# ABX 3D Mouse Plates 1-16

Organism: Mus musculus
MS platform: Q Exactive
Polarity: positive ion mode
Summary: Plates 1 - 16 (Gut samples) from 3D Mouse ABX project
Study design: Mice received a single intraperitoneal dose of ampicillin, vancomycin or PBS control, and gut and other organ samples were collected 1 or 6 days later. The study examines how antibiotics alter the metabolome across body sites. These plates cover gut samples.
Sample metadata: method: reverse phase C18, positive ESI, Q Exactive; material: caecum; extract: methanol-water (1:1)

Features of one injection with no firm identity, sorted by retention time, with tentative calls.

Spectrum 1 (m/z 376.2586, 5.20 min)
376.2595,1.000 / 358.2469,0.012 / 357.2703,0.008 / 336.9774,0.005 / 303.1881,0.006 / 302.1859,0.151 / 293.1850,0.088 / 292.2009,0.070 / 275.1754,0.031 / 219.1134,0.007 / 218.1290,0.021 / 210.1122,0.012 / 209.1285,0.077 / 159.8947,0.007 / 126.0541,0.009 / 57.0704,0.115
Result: Likely CC(C)(C)C(=O)Nc1cc(NC(=O)C(C)(C)C)cc(NC(=O)C(C)(C)C)c1 (C21H33N3O3, [M+H]+). Confidence 0.75.
Fragment ions: m/z 57.0704 C4H9+ (*C(C)(C)C); m/z 126.0541 C6H8NO2+; m/z 209.1285 C11H17N2O2+; m/z 210.1122 C11H16NO3+; m/z 218.1290 C12H16N3O+; m/z 219.1134 C12H15N2O2+; m/z 275.1754 C16H23N2O2+ (*c1cc(NC(=O)C(C)(C)C)cc(NC(=O)C(C)(C)C)c1); m/z 292.2009 C16H26N3O2+ (*Nc1cc(NC(=O)C(C)(C)C)cc(NC(=O)C(C)(C)C)c1); m/z 293.1850 C16H25N2O3+; m/z 302.1859 C17H24N3O2+; m/z 376.2595 precursor
Possible structures for C21H33N3O3 [M+H]+ (probability): CC(C)(C)C(=O)Nc1cc(NC(=O)C(C)(C)C)cc(NC(=O)C(C)(C)C)c1, p=0.75; other, p=0.25

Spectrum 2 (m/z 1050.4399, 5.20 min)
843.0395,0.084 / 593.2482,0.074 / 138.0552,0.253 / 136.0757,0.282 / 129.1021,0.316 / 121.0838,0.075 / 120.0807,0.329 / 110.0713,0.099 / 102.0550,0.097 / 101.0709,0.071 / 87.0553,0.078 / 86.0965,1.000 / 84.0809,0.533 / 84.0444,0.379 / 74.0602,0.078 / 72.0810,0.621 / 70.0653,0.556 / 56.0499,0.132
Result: Low-mass fragments fit 138.0552 C7H8NO2+, 136.0757 C8H10NO+, 120.0807 C8H10N+, 110.0713 C5H8N3+, 102.0550 C4H8NO2+, 101.0709 C4H9N2O+, 87.0553 C3H7N2O+, 86.0965 C5H12N+, 84.0809 C5H10N+, 84.0444 C4H6NO+, 74.0602 C3H8NO+, 72.0810 C4H10N+, 70.0653 C4H8N+, 56.0499 C3H6N+.

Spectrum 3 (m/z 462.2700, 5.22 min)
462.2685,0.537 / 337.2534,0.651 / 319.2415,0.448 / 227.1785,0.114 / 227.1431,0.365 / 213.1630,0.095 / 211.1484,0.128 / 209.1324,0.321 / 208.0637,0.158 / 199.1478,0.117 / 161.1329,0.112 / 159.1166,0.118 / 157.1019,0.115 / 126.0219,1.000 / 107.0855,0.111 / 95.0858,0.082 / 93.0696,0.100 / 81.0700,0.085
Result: Low-mass fragments fit 161.1329 C12H17+, 159.1166 C12H15+, 157.1019 C12H13+, 107.0855 C8H11+, 95.0858 C7H11+, 93.0696 C7H9+, 81.0700 C6H9+.

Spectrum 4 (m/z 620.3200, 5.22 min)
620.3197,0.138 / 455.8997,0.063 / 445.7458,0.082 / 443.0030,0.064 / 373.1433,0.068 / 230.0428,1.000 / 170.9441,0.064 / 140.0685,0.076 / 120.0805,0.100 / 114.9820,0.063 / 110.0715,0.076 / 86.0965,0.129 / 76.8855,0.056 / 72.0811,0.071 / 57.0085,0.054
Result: Low-mass fragments fit 120.0805 C8H10N+, 110.0715 C5H8N3+, 86.0965 C5H12N+, 72.0811 C4H10N+.

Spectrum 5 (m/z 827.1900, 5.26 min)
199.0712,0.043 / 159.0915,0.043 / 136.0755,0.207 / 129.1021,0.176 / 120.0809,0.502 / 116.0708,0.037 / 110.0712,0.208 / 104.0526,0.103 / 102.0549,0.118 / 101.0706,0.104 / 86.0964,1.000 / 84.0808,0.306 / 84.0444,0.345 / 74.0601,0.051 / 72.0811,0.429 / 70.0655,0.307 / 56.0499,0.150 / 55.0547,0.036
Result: Low-mass fragments fit 136.0755 C8H10NO+, 120.0809 C8H10N+, 110.0712 C5H8N3+, 102.0549 C4H8NO2+, 101.0706 C4H9N2O+, 86.0964 C5H12N+, 84.0808 C5H10N+, 84.0444 C4H6NO+, 74.0601 C3H8NO+, 72.0811 C4H10N+, 70.0655 C4H8N+, 56.0499 C3H6N+.

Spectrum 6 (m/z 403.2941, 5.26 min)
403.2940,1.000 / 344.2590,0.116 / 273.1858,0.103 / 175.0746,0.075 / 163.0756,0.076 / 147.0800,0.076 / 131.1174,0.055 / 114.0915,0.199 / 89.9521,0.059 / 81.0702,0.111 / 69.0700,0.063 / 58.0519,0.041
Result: Tentative composition C24H39N2O3+. Confidence 0.60.
Fragment ions: m/z 69.0700 C5H9+; m/z 81.0702 C6H9+; m/z 114.0915 C6H12NO+; m/z 131.1174 C6H15N2O+; m/z 147.0800 C10H11O+; m/z 163.0756 C10H11O2+; m/z 175.0746 C11H11O2+; m/z 273.1858 C18H25O2+; m/z 344.2590 C22H34NO2+; m/z 403.2940 precursor

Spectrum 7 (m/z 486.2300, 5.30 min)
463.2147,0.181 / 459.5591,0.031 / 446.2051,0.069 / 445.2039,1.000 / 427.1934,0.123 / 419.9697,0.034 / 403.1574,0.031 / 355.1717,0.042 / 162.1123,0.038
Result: Ranked ion formulas (unconfirmed): C21H37NNaO10+, score 0.34; C27H36NO5S+, score 0.26.

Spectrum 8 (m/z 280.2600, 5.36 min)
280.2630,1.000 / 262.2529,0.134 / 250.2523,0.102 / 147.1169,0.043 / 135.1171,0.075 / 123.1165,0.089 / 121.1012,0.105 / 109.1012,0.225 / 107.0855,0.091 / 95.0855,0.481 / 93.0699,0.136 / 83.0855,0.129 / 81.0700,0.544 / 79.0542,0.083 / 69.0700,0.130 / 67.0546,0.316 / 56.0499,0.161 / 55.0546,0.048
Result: Low-mass fragments fit 79.0542 C6H7+, 69.0700 C5H9+, 67.0546 C5H7+, 56.0499 C3H6N+, 55.0546 C4H7+.

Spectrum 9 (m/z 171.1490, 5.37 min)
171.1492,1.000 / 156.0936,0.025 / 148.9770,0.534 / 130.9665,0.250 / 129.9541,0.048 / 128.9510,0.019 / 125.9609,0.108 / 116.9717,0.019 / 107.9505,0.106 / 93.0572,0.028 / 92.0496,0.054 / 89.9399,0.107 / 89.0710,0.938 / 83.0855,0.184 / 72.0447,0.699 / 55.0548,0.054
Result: [M+H]+ of C9H18N2O; a weak lead is 3-Cyclohexyl-1,1-dimethylurea, CN(C)C(=O)NC1CCCCC1 or something close to it. Confidence 0.65.
Fragment ions: m/z 55.0548 C4H7+; m/z 72.0447 C3H6NO+; m/z 83.0855 C6H11+; m/z 89.0710 C3H9N2O+; m/z 92.0496 C6H6N+; m/z 171.1492 precursor
Possible structures for C9H18N2O [M+H]+ (probability): 3-Cyclohexyl-1,1-dimethylurea, CN(C)C(=O)NC1CCCCC1, p=0.35; other, p=0.65

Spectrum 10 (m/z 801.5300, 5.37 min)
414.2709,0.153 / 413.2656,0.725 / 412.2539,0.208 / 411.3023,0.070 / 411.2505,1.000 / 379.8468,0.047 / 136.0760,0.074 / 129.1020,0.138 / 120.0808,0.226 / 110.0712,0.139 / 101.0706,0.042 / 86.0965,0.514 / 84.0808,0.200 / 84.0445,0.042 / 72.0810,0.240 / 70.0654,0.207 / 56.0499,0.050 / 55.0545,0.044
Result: Low-mass fragments fit 136.0760 C8H10NO+, 120.0808 C8H10N+, 110.0712 C5H8N3+, 86.0965 C5H12N+, 84.0808 C5H10N+, 72.0810 C4H10N+, 70.0654 C4H8N+.

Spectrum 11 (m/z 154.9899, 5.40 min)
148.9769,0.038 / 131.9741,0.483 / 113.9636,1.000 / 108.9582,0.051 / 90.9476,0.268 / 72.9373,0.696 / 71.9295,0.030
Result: Likely inorganic or metal-containing ion. Confidence 0.80.

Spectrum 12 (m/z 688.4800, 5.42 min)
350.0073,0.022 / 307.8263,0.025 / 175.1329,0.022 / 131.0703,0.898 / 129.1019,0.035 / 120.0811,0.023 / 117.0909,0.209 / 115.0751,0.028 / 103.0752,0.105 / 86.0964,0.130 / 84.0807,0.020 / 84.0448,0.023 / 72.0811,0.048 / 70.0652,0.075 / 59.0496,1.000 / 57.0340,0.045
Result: Tentative composition C33H70NO13+. This scan alone may not settle the call. Confidence 0.56.
Fragment ions: m/z 57.0340 C3H5O+; m/z 59.0496 C3H7O+; m/z 103.0752 C5H11O2+; m/z 117.0909 C6H13O2+; m/z 131.0703 C6H11O3+

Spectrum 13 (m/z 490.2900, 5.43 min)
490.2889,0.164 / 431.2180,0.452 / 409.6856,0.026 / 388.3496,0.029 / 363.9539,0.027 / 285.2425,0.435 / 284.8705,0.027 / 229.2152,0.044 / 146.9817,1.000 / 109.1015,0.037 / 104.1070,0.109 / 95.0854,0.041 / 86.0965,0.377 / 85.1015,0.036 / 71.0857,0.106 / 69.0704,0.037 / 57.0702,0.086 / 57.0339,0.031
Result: A weak lead: LPC 14:0, C22H46NO7P, [M+Na]+. Confidence 0.67.
Fragment ions: m/z 57.0702 C4H9+; m/z 71.0857 C5H11+; m/z 86.0965 C5H12N+; m/z 95.0854 C7H11+; m/z 104.1070 C5H14NO+; m/z 146.9817 C2H5NaO4P+; m/z 229.2152 C14H29O2+; m/z 285.2425 C17H33O3+; m/z 431.2180 C19H37NaO7P+; m/z 490.2889 precursor

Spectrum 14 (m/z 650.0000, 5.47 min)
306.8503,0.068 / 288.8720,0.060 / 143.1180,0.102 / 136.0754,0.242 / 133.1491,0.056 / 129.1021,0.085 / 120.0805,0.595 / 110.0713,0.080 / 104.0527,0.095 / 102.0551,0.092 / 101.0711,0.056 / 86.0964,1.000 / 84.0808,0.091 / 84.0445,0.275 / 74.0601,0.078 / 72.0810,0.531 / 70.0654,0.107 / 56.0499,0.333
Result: Low-mass fragments fit 143.1180 C7H15N2O+, 120.0805 C8H10N+, 110.0713 C5H8N3+, 102.0551 C4H8NO2+, 101.0711 C4H9N2O+, 86.0964 C5H12N+, 84.0808 C5H10N+, 84.0445 C4H6NO+, 74.0601 C3H8NO+, 72.0810 C4H10N+, 70.0654 C4H8N+, 56.0499 C3H6N+.

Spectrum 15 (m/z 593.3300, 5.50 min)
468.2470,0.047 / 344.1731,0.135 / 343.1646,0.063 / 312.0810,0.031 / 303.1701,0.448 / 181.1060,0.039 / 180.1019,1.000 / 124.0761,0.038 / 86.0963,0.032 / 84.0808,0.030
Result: Tentatively Urobilinogen, CCC1=C(C)C(Cc2[nH]c(Cc3[nH]c(CC4NC(=O)C(C)=C4CC)c(C)c3CCC(=O)O)c(CCC(=O)O)c2C)NC1=O (C33H44N4O6, [M+H]+). Likely class: Tetrapyrroles and derivatives. Confidence 0.69.
Fragment ions: m/z 180.1019 C10H14NO2+; m/z 303.1701 C17H23N2O3+; m/z 343.1646 C19H23N2O4+; m/z 344.1731 C19H24N2O4+•
Possible structures for C33H44N4O6 [M+H]+ (probability): Urobilinogen, CCC1=C(C)C(Cc2[nH]c(Cc3[nH]c(CC4NC(=O)C(C)=C4CC)c(C)c3CCC(=O)O)c(CCC(=O)O)c2C)NC1=O, p=0.69; CCC1=C(C)C(Cc2[nH]c(Cc3[nH]c(CC4NC(=O)C(CC)=C4C)c(C)c3CCC(=O)O)c(CCC(=O)O)c2C)NC1=O, p=0.06; other, p=0.25

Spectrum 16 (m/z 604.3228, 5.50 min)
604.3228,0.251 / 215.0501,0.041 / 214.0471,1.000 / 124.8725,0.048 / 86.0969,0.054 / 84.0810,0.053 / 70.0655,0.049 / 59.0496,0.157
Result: Likely formula C34H47NO7 ([M+Na]+, ion C34H47NNaO7+). This scan alone may not settle the call. Confidence 0.75.
Fragment ions: m/z 59.0496 C3H7O+; m/z 70.0655 C4H8N+; m/z 84.0810 C5H10N+; m/z 86.0969 C5H12N+; m/z 214.0471 C10H9NNaO3+; m/z 604.3228 precursor
Possible structures for C34H47NO7 [M+Na]+ (probability): CC(CCC(=O)O)C1CCC2C3C(O)CC4CC(OC(=O)CC5C(=O)Nc6ccccc65)CCC4(C)C3CC(O)C12C (in silico), p=0.12; other, p=0.88

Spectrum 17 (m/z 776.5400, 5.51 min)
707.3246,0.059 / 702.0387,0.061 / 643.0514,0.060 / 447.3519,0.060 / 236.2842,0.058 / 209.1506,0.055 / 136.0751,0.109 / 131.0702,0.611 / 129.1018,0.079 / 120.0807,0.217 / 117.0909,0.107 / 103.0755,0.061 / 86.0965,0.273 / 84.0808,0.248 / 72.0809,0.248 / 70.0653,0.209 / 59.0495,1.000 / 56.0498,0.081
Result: Low-mass fragments fit 131.0702 C6H11O3+, 120.0807 C8H10N+, 117.0909 C6H13O2+, 103.0755 C5H11O2+, 86.0965 C5H12N+, 84.0808 C5H10N+, 72.0809 C4H10N+, 70.0653 C4H8N+, 59.0495 C3H7O+, 56.0498 C3H6N+.

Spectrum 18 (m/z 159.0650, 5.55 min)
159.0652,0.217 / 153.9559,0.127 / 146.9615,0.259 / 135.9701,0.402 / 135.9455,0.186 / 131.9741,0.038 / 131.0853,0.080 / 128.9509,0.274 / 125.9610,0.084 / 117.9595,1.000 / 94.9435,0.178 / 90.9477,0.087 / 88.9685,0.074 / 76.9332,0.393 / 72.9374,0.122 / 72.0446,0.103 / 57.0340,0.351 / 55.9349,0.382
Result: Likely formula C7H10O4 ([M+H]+, ion C7H11O4+). Much of the strong signal is not assigned to this ion.

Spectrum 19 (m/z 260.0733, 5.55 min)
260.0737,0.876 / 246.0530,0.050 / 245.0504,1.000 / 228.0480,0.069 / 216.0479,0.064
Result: Tentative composition C14H14NO2S+. Confidence 0.53.
Fragment ions: m/z 216.0479 C12H10NOS+; m/z 228.0480 C13H10NOS+; m/z 245.0504 C13H11NO2S+•; m/z 260.0737 precursor

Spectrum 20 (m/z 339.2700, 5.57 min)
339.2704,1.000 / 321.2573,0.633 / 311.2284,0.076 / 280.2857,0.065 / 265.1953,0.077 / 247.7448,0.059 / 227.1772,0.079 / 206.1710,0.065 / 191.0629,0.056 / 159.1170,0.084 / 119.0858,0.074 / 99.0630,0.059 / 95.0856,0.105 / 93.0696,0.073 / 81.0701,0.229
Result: Low-mass fragments fit 159.1170 C12H15+, 119.0858 C9H11+, 95.0856 C7H11+, 93.0696 C7H9+, 81.0701 C6H9+.

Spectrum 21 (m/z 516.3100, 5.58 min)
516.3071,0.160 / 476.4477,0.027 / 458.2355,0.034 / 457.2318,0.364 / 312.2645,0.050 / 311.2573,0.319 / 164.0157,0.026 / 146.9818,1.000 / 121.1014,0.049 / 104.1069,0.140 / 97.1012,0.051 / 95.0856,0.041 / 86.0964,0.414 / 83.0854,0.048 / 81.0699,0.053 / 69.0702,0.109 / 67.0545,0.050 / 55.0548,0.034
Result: Tentative composition C26H47NO7P+. This scan alone may not settle the call.

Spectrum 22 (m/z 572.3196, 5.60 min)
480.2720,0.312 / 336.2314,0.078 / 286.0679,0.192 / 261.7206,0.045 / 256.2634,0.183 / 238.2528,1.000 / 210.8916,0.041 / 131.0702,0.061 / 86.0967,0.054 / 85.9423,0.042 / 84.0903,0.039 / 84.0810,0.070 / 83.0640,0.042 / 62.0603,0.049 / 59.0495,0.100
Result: Low-mass fragments fit 131.0702 C6H11O3+, 86.0967 C5H12N+, 84.0810 C5H10N+, 59.0495 C3H7O+. Ranked ion formulas (unconfirmed): C32H46NO8+, score 0.15.

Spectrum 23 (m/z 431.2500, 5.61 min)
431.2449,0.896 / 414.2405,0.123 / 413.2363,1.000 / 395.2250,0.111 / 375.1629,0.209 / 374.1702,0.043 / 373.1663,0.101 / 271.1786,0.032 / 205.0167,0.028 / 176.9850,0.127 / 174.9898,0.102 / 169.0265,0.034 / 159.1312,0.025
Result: Ranked ion formulas (unconfirmed): C18H39O11+, score 0.08.

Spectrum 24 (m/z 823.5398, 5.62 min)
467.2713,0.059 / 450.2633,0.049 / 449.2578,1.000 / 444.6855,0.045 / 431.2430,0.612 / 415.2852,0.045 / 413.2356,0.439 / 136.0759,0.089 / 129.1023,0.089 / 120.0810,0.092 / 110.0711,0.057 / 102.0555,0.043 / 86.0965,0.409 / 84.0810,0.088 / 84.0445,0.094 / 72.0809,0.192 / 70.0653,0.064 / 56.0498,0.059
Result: Low-mass fragments fit 136.0759 C8H10NO+, 120.0810 C8H10N+, 110.0711 C5H8N3+, 86.0965 C5H12N+, 84.0810 C5H10N+, 84.0445 C4H6NO+, 72.0809 C4H10N+, 70.0653 C4H8N+, 56.0498 C3H6N+.

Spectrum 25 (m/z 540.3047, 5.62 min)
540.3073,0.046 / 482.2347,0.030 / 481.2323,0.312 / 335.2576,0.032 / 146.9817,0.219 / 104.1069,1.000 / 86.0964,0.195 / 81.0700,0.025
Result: Likely formula C26H48NO7P ([M+Na]+, ion C26H48NNaO7P+). Confidence 0.99.
Fragment ions: m/z 86.0964 C5H12N+; m/z 104.1069 C5H14NO+; m/z 146.9817 C2H5NaO4P+; m/z 481.2323 C23H39NaO7P+; m/z 540.3073 precursor
